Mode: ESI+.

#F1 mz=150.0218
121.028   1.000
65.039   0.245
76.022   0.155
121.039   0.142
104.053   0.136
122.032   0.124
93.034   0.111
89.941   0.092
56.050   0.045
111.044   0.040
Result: No confident formula. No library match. The spectrum may be mixed. tR 3.5 min. Energy setting: 30.

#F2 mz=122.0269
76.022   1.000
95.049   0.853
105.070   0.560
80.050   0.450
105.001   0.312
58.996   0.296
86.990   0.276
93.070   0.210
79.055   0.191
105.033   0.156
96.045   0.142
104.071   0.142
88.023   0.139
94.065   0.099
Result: [M+H]+ of C3H7NO2S, probably Cysteine, NC(CS)C(=O)O. The spectrum may be mixed. tR 3.5 min. Energy setting: 30.

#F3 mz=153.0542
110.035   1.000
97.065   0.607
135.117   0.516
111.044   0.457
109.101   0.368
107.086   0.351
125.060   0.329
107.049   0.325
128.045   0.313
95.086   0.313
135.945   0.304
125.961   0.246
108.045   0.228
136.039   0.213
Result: Ion C8H9O3+, likely [M+H]+ of C8H8O3; structure open. The spectrum may be mixed. tR 3.5 min. Energy setting: 30.

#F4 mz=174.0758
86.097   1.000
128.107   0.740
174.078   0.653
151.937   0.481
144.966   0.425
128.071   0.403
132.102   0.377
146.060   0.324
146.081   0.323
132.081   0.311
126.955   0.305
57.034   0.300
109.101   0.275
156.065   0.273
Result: Ion C7H12NO4+, likely [M+H]+ of C7H11NO4; structure open. The spectrum may be mixed. tR 3.6 min. Energy setting: 30.

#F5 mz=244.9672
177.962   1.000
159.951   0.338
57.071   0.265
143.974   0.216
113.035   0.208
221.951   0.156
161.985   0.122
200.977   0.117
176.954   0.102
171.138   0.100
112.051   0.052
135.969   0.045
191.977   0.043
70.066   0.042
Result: Likely inorganic or metal-containing ion. (p = 0.80). tR 3.6 min. Energy setting: 30.

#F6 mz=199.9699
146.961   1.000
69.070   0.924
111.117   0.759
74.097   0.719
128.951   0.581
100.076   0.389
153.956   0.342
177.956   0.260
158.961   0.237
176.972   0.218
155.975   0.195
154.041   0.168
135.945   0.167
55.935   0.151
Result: No confident formula. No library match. The spectrum may be mixed. tR 3.7 min. Energy setting: 30.

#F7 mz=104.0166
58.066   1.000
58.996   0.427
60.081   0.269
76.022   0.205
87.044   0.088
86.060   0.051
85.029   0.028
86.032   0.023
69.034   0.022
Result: Best ion formula, uncertain: C3H6NOS+. This ion alone may not settle the call. The spectrum may be mixed. tR 3.7 min. Energy setting: 30.

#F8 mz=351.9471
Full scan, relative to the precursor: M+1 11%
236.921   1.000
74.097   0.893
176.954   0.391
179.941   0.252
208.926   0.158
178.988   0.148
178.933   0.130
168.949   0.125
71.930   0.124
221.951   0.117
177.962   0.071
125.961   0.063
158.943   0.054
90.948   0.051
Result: Likely inorganic or metal-containing ion. (p = 0.65). tR 3.7 min. Energy setting: 30.

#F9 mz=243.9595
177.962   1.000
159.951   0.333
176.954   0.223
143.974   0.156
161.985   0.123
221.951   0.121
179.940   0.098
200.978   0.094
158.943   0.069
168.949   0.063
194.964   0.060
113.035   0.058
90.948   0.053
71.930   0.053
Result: Likely inorganic or metal-containing ion. (p = 0.65). tR 3.7 min. Energy setting: 30.

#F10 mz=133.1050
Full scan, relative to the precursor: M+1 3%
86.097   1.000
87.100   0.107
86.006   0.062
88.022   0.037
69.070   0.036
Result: Ion C6H14NO2+, likely [M+H]+ of C6H13NO2; structure open. The selected precursor is its M+1 isotope peak. (p = 0.92). tR 3.7 min. Energy setting: 30.

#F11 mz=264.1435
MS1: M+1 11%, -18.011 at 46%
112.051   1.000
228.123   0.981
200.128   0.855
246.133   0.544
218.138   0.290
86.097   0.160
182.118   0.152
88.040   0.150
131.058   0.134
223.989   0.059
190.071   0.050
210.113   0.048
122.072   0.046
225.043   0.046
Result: Ion C11H22NO6+, likely [M+H]+ of C11H21NO6; structure open. Class: Carboxylic acids and derivatives. (p = 0.93). tR 3.8 min. Energy setting: 30.
Structure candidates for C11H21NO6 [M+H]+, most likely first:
- CC(C)CC(NCC(=O)C(O)C(O)CO)C(=O)O 19%
- CC(C)CC(NCC1(O)OCC(O)C1O)C(=O)O (in silico) 6%
- something else 75%
Peak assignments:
- 228.123 C11H18NO4+ loss of 2 H2O
- 218.138 C10H20NO4+ loss of CH2O2
- 210.113 C11H16NO3+ loss of 3 H2O
- 200.128 C10H18NO3+ loss of CH2O2 + H2O
- 190.071 C7H12NO5+ loss of C4H10O
- 182.118 C10H16NO2+ loss of CH6O4
- 88.040 C3H6NO2+ loss of C8H16O4
- 86.097 C5H12N+ loss of C6H10O6

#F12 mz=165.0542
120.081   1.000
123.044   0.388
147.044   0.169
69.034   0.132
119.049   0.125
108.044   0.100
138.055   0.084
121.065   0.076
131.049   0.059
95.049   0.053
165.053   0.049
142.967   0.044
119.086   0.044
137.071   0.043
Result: Neutral losses: C2H2O to 123.044. Small ions: 123.044 C7H7O2+, 121.065 C8H9O+, 108.044 C6H6NO+, 95.049 C6H7O+, 69.034 C4H5O+. No confident formula. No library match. The spectrum may be mixed. tR 3.8 min. Energy setting: 30.

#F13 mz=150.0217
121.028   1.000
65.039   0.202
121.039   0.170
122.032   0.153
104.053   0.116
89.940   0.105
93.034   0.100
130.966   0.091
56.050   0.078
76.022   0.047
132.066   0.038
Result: Small ions: 56.050 C3H6N+. No confident formula. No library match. The spectrum may be mixed. tR 3.9 min. Energy setting: 30.

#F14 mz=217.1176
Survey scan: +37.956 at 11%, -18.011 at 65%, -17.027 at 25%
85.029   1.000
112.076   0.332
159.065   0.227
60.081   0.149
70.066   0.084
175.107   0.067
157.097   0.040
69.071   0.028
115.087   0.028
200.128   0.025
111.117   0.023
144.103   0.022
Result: [M+H]+ of C9H16N2O4, probably 2,5-Bis(acetylamino)pentanoic acid, CC(=O)NCCCC(NC(C)=O)C(=O)O. (p = 0.72). tR 3.9 min. Energy setting: 30.
Structure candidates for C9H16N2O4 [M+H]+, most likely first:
- 2,5-Bis(acetylamino)pentanoic acid, CC(=O)NCCCC(NC(C)=O)C(=O)O 72%
- something else 28%
Peak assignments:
- 175.107 C7H15N2O3+ loss of C2H2O
- 159.065 C7H11O4+ loss of C2H6N2
- 157.097 C7H13N2O2+ loss of C2H4O2
- 112.076 C6H10NO+ loss of C3H7NO3
- 85.029 C4H5O2+ loss of C5H12N2O2
- 70.066 C4H8N+ loss of C5H9NO4
- 60.081 C3H10N+ loss of C6H7NO4

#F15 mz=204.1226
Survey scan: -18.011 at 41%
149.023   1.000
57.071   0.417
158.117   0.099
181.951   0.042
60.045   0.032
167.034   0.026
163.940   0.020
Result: Ion formula C9H18NO4+; adduct and structure open. Much of the strong signal is not assigned to this ion. tR 4.1 min. Energy setting: 30.

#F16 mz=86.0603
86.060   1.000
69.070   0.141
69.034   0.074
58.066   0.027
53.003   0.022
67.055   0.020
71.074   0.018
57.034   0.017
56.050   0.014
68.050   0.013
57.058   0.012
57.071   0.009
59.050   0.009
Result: Ion C4H8NO+, likely [M+H]+ of C4H7NO; structure open. The spectrum may be mixed. tR 4.3 min. Energy setting: 30.

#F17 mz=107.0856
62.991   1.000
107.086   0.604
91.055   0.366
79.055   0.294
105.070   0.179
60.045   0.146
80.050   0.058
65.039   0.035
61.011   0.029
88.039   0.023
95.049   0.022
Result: Ion formula C8H11+; adduct and structure open. The spectrum may be mixed. tR 4.3 min. Energy setting: 30.

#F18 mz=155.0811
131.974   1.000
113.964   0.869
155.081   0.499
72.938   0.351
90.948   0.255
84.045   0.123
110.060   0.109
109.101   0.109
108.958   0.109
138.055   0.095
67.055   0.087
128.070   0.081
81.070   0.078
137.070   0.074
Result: Best ion formula, uncertain: C7H11N2O2+. This ion alone may not settle the call. Much of the strong signal is not assigned to this ion. The spectrum may be mixed. tR 4.3 min. Energy setting: 30.

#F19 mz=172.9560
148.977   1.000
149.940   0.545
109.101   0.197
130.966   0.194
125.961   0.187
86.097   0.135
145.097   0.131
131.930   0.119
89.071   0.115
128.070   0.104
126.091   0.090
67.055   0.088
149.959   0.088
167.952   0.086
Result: No confident formula. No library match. The spectrum may be mixed. tR 4.5 min. Energy setting: 30.

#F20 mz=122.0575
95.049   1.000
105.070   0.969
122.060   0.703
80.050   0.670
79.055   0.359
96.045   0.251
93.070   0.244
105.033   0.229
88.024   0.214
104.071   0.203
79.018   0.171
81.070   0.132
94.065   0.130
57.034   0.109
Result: Small ions: 80.050 C5H6N+, 57.034 C3H5O+. No confident formula. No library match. The spectrum may be mixed. tR 4.5 min. Energy setting: 30.

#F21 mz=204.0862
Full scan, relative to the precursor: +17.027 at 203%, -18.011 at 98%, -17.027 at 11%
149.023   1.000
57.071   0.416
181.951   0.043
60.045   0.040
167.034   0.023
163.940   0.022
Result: Best ion formula, uncertain: C8H14NO5+. This ion alone may not settle the call. Much of the strong signal is not assigned to this ion. tR 4.5 min. Energy setting: 30.

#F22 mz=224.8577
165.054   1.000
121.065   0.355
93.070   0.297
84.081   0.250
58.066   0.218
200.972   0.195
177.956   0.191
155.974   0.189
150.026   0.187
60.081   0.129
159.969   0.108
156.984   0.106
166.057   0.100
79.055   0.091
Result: No confident formula. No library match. The spectrum may be mixed. tR 4.6 min. Energy setting: 30.

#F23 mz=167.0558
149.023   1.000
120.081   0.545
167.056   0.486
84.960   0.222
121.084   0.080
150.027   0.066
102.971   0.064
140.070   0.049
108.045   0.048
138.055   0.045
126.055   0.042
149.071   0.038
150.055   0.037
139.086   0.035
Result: Ion C6H7N4O2+, likely [M+H]+ of C6H6N4O2; structure open. (p = 0.75) The spectrum may be mixed. tR 4.6 min. Energy setting: 30.
Structure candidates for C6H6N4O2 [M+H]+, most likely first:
- 9-Methylxanthine, Cn1cnc2c(=O)[nH]c(=O)[nH]c21 5%
- 3-Methylxanthine, Cn1c(=O)[nH]c(=O)c2[nH]cnc21 5%
- 7-methylxanthine, Cn1cnc2nc(O)nc(O)c21 4%
- something else 86%

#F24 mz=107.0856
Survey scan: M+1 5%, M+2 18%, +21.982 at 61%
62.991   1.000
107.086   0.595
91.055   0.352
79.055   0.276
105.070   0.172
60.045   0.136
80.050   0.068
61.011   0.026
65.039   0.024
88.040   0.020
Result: Ion formula C8H11+; adduct and structure open. tR 4.7 min. Energy setting: 30.

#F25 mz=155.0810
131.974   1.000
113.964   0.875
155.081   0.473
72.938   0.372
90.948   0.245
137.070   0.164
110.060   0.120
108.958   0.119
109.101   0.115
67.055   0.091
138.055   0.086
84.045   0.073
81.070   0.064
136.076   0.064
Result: Best ion formula, uncertain: C7H11N2O2+. This ion alone may not settle the call. Much of the strong signal is not assigned to this ion. The spectrum may be mixed. tR 4.7 min. Energy setting: 30.

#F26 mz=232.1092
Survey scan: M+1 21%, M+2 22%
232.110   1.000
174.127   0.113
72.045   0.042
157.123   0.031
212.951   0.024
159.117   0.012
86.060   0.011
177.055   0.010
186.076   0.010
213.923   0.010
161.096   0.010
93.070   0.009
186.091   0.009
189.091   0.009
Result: Small ions: 159.117 C12H15+, 157.123 C9H17O2+, 93.070 C7H9+, 86.060 C4H8NO+, 72.045 C3H6NO+. No confident formula. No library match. tR 4.7 min. Energy setting: 30.

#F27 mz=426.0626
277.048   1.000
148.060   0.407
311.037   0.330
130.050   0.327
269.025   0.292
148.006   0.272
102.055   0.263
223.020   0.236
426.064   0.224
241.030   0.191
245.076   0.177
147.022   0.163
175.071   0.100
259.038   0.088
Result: Small ions: 130.050 C5H8NO3+, 102.055 C4H8NO2+. No confident formula. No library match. tR 4.8 min. Energy setting: 30.

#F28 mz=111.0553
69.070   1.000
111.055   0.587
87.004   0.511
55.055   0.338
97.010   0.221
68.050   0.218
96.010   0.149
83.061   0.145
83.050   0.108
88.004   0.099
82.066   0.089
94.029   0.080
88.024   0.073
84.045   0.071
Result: Best ion formula, uncertain: C5H7N2O+. This spectrum alone may not be enough to confirm it. The spectrum may be mixed. tR 4.9 min. Energy setting: 30.

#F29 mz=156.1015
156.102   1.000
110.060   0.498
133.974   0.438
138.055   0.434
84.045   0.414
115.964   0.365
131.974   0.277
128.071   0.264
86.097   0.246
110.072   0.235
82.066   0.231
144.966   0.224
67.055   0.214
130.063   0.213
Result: Ion formula C8H14NO2+; adduct and structure open. The spectrum may be mixed. tR 4.9 min. Energy setting: 30.

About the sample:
Sample origin: Mus musculus
Acquired on: Thermo Q Exactive Orbitrap
Study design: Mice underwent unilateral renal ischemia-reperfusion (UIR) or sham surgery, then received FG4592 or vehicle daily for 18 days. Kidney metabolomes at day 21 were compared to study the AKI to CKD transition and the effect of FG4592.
Treatment: unilateral ischemia-reperfusion (UIR)
Strain: C57BL/6
Material: kidney
Method: positive mode
Time: day 21 after surgery
Dataset: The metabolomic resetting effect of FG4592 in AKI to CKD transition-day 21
